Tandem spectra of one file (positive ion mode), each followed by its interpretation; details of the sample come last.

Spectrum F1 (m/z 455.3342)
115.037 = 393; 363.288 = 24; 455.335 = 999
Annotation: C24H48NaO6+; most likely C24H48O6 as [M+Na]+. No structure assigned. (p = 1.00). Elutes at 418 s.
Peaks:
  m/z 115.037 C3H8NaO3+
  m/z 455.335 C24H48NaO6+ (precursor)

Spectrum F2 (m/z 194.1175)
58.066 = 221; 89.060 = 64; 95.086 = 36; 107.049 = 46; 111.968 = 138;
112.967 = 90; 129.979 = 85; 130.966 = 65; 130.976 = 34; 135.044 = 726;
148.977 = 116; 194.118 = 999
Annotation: C11H16NO2+; most likely C11H16NO2 as [M]+. No structure assigned. (p = 0.73). Elutes at 419 s.
Structure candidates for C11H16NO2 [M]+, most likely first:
  (4-carboxyphenyl)methyl-trimethylazanium, C[N+](C)(C)Cc1ccc(C(=O)O)cc1 50%
  other 50%
Peaks:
  m/z 58.066 C3H8N+
  m/z 95.086 C7H11+ (loss of C4H5NO2)
  m/z 107.049 C7H7O+ (loss of C4H9NO)
  m/z 135.044 C8H7O2+ (loss of C3H9N)
  m/z 194.118 C11H16NO2+ (precursor)

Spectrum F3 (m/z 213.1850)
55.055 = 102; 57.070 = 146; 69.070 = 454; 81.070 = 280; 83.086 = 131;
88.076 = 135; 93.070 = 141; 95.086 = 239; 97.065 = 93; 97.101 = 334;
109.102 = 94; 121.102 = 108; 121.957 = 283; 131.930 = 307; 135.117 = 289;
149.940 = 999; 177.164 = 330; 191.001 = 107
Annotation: Composition C13H25O2+; not identified further. (p = 1.00). Elutes at 419 s.
Peaks:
  m/z 55.055 C4H7+
  m/z 57.070 C4H9+
  m/z 69.070 C5H9+
  m/z 81.070 C6H9+
  m/z 83.086 C6H11+
  m/z 93.070 C7H9+
  m/z 95.086 C7H11+
  m/z 97.065 C6H9O+
  m/z 97.101 C7H13+
  m/z 109.102 C8H13+
  m/z 135.117 C10H15+ (loss of C3H10O2)
  m/z 177.164 C13H21+ (loss of 2 H2O)

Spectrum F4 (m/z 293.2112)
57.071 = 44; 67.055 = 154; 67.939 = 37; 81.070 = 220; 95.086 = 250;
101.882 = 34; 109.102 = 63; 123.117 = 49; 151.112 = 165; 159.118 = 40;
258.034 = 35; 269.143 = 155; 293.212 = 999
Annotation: Best ion formula, uncertain: C18H29O3+. (p = 0.75). Elutes at 423 s.
Peaks:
  m/z 57.071 C4H9+
  m/z 67.055 C5H7+
  m/z 81.070 C6H9+
  m/z 95.086 C7H11+
  m/z 109.102 C8H13+
  m/z 123.117 C9H15+
  m/z 151.112 C10H15O+
  m/z 159.118 C12H15+
  m/z 293.212 C18H29O3+ (precursor)

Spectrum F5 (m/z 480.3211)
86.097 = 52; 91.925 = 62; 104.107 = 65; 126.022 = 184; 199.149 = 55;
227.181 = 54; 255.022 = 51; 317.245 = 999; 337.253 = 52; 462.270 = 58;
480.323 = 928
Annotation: By mass alone: 104.107 C5H14NO+, 86.097 C5H12N+. Elutes at 432 s.

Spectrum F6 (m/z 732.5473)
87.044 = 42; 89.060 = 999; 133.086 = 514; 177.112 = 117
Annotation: Tentatively CCCCCCCCCCCCOCCOCCOCCOCCOCCOCCOCCOCCOCCOCCOCCOCCO or a related isomer (C36H74O13, [M+NH4]+). Likely class: Organooxygen compounds. (p = 0.59). Elutes at 411 s.
Structure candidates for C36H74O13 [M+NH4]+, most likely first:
  CCCCCCCCCCCCOCCOCCOCCOCCOCCOCCOCCOCCOCCOCCOCCOCCO 59%
  CCCCCCCCCCCCC(O)COCCOCCOCCOCCOCCOCCOCCOCCOCCOCCOCCO 3%
  other 38%
Peaks:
  m/z 87.044 C4H7O2+
  m/z 89.060 C4H9O2+
  m/z 133.086 C6H13O3+
  m/z 177.112 C8H17O4+

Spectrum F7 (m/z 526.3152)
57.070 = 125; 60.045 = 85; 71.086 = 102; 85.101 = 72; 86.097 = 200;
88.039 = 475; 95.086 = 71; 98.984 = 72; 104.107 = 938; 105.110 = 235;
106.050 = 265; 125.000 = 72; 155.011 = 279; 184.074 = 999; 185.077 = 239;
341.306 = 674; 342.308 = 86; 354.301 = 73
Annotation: A weak lead: LPS 18:0, C24H48NO9P, [M+H]+. (p = 0.66). Elutes at 413 s.
Peaks:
  m/z 57.070 C4H9+
  m/z 60.045 C2H6NO+
  m/z 71.086 C5H11+
  m/z 85.101 C6H13+
  m/z 86.097 C5H12N+
  m/z 88.039 C3H6NO2+
  m/z 95.086 C7H11+
  m/z 98.984 H4O4P+
  m/z 104.107 C5H14NO+
  m/z 106.050 C3H8NO3+
  m/z 125.000 C2H6O4P+
  m/z 155.011 C3H8O5P+
  m/z 184.074 C5H15NO4P+
  m/z 341.306 C21H41O3+
  m/z 354.301 C21H40NO3+

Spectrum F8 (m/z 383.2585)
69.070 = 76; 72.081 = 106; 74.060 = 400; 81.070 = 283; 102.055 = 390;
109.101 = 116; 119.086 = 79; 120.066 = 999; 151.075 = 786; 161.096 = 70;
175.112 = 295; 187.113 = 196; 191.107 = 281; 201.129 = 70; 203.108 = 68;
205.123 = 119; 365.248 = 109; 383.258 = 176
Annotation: Best ion formula, uncertain: C25H35O3+. Likely class: Prenol lipids. (p = 0.90). Elutes at 411 s.
Peaks:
  m/z 69.070 C5H9+
  m/z 81.070 C6H9+
  m/z 109.101 C8H13+
  m/z 119.086 C9H11+
  m/z 151.075 C9H11O2+
  m/z 161.096 C11H13O+
  m/z 175.112 C12H15O+
  m/z 187.113 C13H15O+
  m/z 191.107 C12H15O2+
  m/z 201.129 C14H17O+
  m/z 205.123 C13H17O2+
  m/z 365.248 C25H33O2+ (loss of H2O)
  m/z 383.258 C25H35O3+ (precursor)

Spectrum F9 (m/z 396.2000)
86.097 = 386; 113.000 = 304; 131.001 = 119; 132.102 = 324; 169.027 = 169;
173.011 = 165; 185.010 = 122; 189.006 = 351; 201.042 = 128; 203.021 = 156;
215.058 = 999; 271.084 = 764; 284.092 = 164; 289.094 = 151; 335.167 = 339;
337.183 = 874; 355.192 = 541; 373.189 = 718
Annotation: By mass alone: 132.102 C6H14NO2+, 86.097 C5H12N+. Often a marker: 86.097 (leucine or isoleucine immonium); isomers are possible. Elutes at 427 s.

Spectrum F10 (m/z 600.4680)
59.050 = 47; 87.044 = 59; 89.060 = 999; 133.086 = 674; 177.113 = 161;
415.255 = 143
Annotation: Likely Polidocanol, CCCCCCCCCCCCOCCOCCOCCOCCOCCOCCOCCOCCOCCO or a close isomer (C30H62O10, [M+NH4]+). Likely class: Organooxygen compounds. (p = 0.85). Elutes at 416 s.
Structure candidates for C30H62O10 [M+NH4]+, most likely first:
  Polidocanol, CCCCCCCCCCCCOCCOCCOCCOCCOCCOCCOCCOCCOCCO 85%
  other 15%
Peaks:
  m/z 59.050 C3H7O+
  m/z 87.044 C4H7O2+
  m/z 89.060 C4H9O2+
  m/z 133.086 C6H13O3+
  m/z 177.113 C8H17O4+
  m/z 415.255 C18H39O10+

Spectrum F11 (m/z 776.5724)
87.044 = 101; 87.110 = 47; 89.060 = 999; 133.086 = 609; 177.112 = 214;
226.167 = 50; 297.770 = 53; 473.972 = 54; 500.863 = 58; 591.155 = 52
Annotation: Best ion formula, uncertain: C38H82NO14+. Likely class: Organooxygen compounds. (p = 0.50). Elutes at 412 s.
Structure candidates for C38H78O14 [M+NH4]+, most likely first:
  CCCCCCCCCCCCOCCOCCOCCOCCOCCOCCOCCOCCOCCOCCOCCOCCOCCO 42%
  other 58%
Peaks:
  m/z 87.044 C4H7O2+
  m/z 89.060 C4H9O2+
  m/z 133.086 C6H13O3+
  m/z 177.112 C8H17O4+

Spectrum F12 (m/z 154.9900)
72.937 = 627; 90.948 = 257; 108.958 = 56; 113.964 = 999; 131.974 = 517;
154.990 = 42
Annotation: Likely inorganic or metal-containing ion. (p = 0.80). Elutes at 431 s.

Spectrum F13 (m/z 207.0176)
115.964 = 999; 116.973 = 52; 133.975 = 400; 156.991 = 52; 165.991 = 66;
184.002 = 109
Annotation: Likely inorganic or metal-containing ion. A better scan would help confirm this. (p = 0.78). Elutes at 419 s.

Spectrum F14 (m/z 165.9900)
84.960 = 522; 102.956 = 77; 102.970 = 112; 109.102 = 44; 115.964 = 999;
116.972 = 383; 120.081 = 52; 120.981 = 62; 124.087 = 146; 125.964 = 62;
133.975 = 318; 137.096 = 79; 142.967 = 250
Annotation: Likely inorganic or metal-containing ion. (p = 0.80). Elutes at 428 s.

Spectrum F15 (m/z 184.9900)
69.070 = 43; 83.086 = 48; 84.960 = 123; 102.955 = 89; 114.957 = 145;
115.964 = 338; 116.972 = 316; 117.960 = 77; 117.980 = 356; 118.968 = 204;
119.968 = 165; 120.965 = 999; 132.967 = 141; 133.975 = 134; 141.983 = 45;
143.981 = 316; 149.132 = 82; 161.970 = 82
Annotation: Likely inorganic or metal-containing ion. (p = 0.80). Elutes at 427 s.

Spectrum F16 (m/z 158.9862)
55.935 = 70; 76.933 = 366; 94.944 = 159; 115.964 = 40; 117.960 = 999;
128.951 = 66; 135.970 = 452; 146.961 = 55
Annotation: Likely inorganic or metal-containing ion. (p = 0.80). Elutes at 421 s.

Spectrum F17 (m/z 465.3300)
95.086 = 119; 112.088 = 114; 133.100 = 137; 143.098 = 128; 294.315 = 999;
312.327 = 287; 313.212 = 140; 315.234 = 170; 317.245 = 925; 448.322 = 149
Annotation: By mass alone: 95.086 C7H11+. Formula candidates: C26H45N2O5+ (70% of fragment height). Elutes at 422 s.

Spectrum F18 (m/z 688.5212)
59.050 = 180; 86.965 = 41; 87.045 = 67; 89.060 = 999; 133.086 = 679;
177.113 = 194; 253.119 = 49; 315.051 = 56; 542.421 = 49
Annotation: C34H74NO12+; most likely C34H70O12 as [M+NH4]+. No structure assigned. Likely class: Organooxygen compounds. (p = 0.86). Elutes at 415 s.
Structure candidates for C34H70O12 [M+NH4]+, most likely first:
  CCCCCCCCCCCCOCCOCCOCCOCCOCCOCCOCCOCCOCCOCCOCCO 36%
  CCCCCCCCCCC(C)OCCOCCOCCOCCOCCOCCOCCOCCOCCOCCOCCO (in silico) 4%
  other 60%
Peaks:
  m/z 59.050 C3H7O+
  m/z 87.045 C4H7O2+
  m/z 89.060 C4H9O2+
  m/z 133.086 C6H13O3+
  m/z 177.113 C8H17O4+

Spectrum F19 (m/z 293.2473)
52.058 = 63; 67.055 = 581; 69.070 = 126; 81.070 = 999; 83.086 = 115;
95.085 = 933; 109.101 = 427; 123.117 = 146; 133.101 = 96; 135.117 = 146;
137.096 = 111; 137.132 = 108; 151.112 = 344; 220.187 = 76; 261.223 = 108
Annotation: A weak lead: FA 18:3 methyl ester, C19H32O2, [M+H]+. (p = 0.53). Elutes at 430 s.
Peaks:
  m/z 67.055 C5H7+
  m/z 69.070 C5H9+
  m/z 81.070 C6H9+
  m/z 83.086 C6H11+
  m/z 95.085 C7H11+
  m/z 109.101 C8H13+
  m/z 123.117 C9H15+
  m/z 133.101 C10H13+
  m/z 135.117 C10H15+
  m/z 137.096 C9H13O+
  m/z 137.132 C10H17+
  m/z 151.112 C10H15O+

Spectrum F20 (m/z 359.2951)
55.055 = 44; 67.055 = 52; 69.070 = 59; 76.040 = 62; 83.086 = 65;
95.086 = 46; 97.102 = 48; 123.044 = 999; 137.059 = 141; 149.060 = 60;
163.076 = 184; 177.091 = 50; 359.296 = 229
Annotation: Best ion formula, uncertain: C24H39O2+. A better scan would help confirm this. (p = 0.73). Elutes at 432 s.
Peaks:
  m/z 55.055 C4H7+
  m/z 67.055 C5H7+
  m/z 69.070 C5H9+
  m/z 83.086 C6H11+
  m/z 95.086 C7H11+
  m/z 97.102 C7H13+
  m/z 123.044 C7H7O2+
  m/z 137.059 C8H9O2+
  m/z 149.060 C9H9O2+
  m/z 163.076 C10H11O2+
  m/z 177.091 C11H13O2+
  m/z 359.296 C24H39O2+ (precursor)

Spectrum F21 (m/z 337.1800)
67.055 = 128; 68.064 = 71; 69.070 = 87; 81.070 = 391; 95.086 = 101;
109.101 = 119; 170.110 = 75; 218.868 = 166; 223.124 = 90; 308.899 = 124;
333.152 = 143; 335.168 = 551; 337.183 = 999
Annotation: By mass alone: 109.101 C8H13+, 95.086 C7H11+, 81.070 C6H9+, 69.070 C5H9+, 67.055 C5H7+. Elutes at 418 s.

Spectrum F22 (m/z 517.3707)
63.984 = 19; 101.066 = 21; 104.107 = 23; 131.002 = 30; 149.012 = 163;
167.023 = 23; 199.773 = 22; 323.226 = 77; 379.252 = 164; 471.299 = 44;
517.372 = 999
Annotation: Composition C26H54NaO8+; not identified further. Another ion of the same compound would help confirm this. Elutes at 419 s.

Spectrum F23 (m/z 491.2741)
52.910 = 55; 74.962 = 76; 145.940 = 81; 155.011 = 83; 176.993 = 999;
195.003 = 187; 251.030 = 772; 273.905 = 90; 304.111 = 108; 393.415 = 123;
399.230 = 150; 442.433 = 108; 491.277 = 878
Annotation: A weak lead: LPG O-16:1, C22H45O8P, [M+Na]+. (p = 0.68). Elutes at 411 s.
Peaks:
  m/z 176.993 C3H7NaO5P+
  m/z 195.003 C3H9NaO6P+
  m/z 251.030 C6H13NaO7P+
  m/z 399.230 C21H36O5P+ (loss of CH9NaO3)
  m/z 491.277 C22H45NaO8P+ (precursor)

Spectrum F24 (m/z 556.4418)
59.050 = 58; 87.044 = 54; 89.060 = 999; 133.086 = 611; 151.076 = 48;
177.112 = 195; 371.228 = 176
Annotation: Likely Octaethylene glycol monododecyl ether, CCCCCCCCCCCCOCCOCCOCCOCCOCCOCCOCCOCCO or a close isomer (C28H58O9, [M+NH4]+). Likely class: Organooxygen compounds. (p = 0.74). Elutes at 415 s.
Structure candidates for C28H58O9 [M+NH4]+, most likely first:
  Octaethylene glycol monododecyl ether, CCCCCCCCCCCCOCCOCCOCCOCCOCCOCCOCCOCCO 74%
  other 26%
Peaks:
  m/z 59.050 C3H7O+
  m/z 87.044 C4H7O2+
  m/z 89.060 C4H9O2+
  m/z 133.086 C6H13O3+
  m/z 151.076 C9H11O2+
  m/z 177.112 C8H17O4+
  m/z 371.228 C16H35O9+

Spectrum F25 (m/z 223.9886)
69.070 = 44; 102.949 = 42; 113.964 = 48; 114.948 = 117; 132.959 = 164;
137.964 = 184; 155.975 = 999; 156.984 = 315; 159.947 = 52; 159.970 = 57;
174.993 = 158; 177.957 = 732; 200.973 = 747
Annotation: Likely inorganic or metal-containing ion. (p = 0.80). Elutes at 428 s.

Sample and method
Organism or sample type: Mus musculus
MS platform: Q Exactive
Study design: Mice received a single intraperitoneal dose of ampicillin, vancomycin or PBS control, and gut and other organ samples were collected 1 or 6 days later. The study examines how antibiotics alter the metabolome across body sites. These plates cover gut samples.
Extract: methanol-water (1:1)
Method: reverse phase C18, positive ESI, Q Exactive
Project: ABX 3D Mouse Plates 1-16
